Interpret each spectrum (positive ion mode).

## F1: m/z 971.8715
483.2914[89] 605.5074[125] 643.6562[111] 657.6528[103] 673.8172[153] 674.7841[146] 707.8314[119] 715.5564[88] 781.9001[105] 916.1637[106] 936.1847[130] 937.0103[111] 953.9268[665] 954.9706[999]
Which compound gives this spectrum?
Tentative composition C61H115N2O6+. Another ion of the same compound would help confirm this. Retention 71.7 min.

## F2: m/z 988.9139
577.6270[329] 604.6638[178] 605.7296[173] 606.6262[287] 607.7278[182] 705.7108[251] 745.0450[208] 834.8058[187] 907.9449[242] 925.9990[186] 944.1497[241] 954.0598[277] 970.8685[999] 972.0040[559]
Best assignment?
Tentative composition C63H120NO6+. What was isolated is the M+2 isotope of that ion. Retention 71.7 min.

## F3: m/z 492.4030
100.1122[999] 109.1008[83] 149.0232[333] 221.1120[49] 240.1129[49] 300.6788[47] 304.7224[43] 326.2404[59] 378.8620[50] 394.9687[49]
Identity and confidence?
Fragments with one fitting formula: 109.1008 C8H13+, 100.1122 C6H14N+. Formula: undetermined. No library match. Retention 71.8 min.

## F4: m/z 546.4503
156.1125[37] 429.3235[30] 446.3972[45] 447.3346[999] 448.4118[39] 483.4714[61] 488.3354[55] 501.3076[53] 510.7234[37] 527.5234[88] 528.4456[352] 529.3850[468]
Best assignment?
Tentative composition C34H60NO4+. Retention 71.9 min.
Assigned peaks: 447.3346 C27H45NO4+•

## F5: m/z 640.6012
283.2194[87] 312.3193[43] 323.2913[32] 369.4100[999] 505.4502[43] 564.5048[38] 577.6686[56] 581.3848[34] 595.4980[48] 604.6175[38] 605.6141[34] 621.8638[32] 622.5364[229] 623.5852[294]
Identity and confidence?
Tentative composition C43H78NO2+. Retention 72.0 min.
Assigned peaks: 369.4100 C25H53O+

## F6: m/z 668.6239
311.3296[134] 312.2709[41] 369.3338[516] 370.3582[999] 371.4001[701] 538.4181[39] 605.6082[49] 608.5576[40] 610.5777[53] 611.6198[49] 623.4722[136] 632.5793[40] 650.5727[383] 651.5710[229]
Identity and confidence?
Tentative composition C45H80NO2+. What was isolated is the M+2 isotope of that ion. Retention 72.0 min.

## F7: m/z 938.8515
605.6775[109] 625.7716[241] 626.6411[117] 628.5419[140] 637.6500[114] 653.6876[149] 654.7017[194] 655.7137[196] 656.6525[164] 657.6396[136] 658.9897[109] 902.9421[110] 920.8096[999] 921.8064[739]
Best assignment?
Tentative composition C61H112NO5+. Retention 72.0 min.

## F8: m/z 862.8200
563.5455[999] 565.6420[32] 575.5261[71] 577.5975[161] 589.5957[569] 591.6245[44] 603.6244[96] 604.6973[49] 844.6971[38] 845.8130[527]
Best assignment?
Tentative composition C55H108NO5+. A better scan would help confirm this. Retention 72.1 min.

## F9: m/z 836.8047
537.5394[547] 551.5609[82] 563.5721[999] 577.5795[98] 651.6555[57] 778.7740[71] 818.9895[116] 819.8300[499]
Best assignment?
Tentative composition C53H106NO5+. Much of the strong signal is not assigned to this ion. Retention 72.1 min.

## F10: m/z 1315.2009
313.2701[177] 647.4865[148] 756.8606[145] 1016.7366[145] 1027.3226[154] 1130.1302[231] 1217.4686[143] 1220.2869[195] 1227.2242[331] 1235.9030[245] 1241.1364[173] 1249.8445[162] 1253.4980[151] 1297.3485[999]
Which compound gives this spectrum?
Tentative composition C90H156NO4+. Another ion of the same compound would help confirm this. Retention 72.1 min.

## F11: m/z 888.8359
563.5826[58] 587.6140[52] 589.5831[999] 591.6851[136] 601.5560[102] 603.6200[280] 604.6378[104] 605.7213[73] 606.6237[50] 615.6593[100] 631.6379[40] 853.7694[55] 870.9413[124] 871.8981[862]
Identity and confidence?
Tentative composition C57H110NO5+. A better scan would help confirm this. Retention 72.1 min.

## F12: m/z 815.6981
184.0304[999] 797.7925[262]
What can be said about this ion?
A weak lead: SM 42:1;O2, C47H95N2O6P, [M+H]+. Retention 72.1 min.

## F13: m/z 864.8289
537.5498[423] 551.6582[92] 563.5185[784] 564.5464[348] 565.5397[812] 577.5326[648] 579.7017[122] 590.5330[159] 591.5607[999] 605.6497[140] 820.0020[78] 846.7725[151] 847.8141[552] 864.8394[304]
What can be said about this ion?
Tentative composition C55H108NO5+. What was isolated is the M+2 isotope of that ion. Retention 72.2 min.

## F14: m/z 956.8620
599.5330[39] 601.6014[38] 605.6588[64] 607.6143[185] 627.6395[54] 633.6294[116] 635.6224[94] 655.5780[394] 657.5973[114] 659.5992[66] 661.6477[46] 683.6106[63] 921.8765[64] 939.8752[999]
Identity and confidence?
The ion is C61H114NO6+. Much of the strong signal is not assigned to this ion. Retention 72.2 min.

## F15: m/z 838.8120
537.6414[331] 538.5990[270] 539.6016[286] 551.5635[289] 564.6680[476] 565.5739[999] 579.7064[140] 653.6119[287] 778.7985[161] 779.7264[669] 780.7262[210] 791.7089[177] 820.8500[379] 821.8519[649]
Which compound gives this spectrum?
Tentative composition C53H106NO5+. What was isolated is the M+2 isotope of that ion. Retention 72.2 min.

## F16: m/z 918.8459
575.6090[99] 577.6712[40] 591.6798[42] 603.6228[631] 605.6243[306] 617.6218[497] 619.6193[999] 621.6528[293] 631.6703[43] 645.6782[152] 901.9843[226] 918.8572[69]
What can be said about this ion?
Tentative composition C58H112NO6+. Retention 72.2 min.

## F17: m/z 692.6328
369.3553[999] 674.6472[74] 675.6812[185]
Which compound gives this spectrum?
Tentative composition C47H82NO2+. A better scan would help confirm this. Retention 72.2 min.

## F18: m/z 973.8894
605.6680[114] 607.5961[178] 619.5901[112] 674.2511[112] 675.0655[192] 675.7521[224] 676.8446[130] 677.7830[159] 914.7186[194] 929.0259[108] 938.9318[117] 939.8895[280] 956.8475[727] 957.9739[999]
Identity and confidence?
The ion is C61H117N2O6+. Another ion of the same compound would help confirm this. Retention 72.3 min.

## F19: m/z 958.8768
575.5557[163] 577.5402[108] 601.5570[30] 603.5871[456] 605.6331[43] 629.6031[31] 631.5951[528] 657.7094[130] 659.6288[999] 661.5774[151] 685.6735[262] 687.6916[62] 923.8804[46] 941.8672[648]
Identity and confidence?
Tentative composition C61H116NO6+. Retention 72.3 min.

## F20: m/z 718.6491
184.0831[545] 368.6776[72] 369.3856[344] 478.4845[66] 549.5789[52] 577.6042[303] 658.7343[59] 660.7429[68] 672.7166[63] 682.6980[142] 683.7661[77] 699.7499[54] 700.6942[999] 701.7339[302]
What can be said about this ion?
Tentative composition C49H84NO2+. A better scan would help confirm this. Retention 72.5 min.

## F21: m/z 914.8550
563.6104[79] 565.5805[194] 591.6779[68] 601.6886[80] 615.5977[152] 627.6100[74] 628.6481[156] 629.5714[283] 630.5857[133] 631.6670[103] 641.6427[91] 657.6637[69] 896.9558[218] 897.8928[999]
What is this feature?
Tentative composition C59H112NO5+. A better scan would help confirm this. Retention 72.5 min.

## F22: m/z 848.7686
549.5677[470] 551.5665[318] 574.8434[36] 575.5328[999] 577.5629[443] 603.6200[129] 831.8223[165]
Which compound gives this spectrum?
Tentative composition C53H102NO6+. Retention 72.7 min.

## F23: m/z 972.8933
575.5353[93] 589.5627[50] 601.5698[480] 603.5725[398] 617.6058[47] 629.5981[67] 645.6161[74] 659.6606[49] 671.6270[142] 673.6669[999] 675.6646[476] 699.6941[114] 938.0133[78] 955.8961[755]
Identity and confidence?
The ion is C62H118NO6+. Retention 72.7 min.

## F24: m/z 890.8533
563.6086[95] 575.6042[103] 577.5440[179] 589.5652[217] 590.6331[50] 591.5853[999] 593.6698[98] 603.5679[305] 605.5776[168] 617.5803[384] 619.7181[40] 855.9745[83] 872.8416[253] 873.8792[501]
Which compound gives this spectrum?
Tentative composition C57H112NO5+. Retention 72.8 min.

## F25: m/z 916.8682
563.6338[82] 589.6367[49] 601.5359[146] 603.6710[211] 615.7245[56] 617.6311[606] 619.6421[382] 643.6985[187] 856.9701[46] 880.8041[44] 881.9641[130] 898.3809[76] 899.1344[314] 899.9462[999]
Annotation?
Tentative composition C59H114NO5+. A better scan would help confirm this. Retention 72.8 min.

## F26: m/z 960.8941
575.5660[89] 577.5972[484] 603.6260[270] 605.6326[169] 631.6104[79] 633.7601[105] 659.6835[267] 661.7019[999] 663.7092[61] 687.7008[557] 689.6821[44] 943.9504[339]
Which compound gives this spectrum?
Tentative composition C61H118NO6+. Retention 73.0 min.

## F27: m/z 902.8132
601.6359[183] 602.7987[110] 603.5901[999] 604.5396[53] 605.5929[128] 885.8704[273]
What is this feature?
The ion is C57H108NO6+. Retention 73.0 min.

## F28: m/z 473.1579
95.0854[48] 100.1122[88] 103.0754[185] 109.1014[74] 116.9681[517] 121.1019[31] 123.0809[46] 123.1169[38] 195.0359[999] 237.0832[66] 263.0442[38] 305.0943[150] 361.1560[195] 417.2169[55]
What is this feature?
Fragments with one fitting formula: 109.1014 C8H13+, 103.0754 C5H11O2+, 100.1122 C6H14N+. Formula: undetermined. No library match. Retention 73.1 min.

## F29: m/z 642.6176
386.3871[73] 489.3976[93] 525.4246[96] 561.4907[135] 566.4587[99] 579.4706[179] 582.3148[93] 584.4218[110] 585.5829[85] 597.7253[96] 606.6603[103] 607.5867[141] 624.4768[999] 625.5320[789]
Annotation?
Tentative composition C43H80NO2+. Retention 73.1 min.

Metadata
Organism or sample type: Mus musculus
Instrument: LTQ Orbitrap Velos Pro
Material: lung
Method: lipidomics LC-MS/MS positive mode, LTQ Orbitrap Velos Pro
Treatment: mock inoculation (PBS)
Time: 1 days
Title: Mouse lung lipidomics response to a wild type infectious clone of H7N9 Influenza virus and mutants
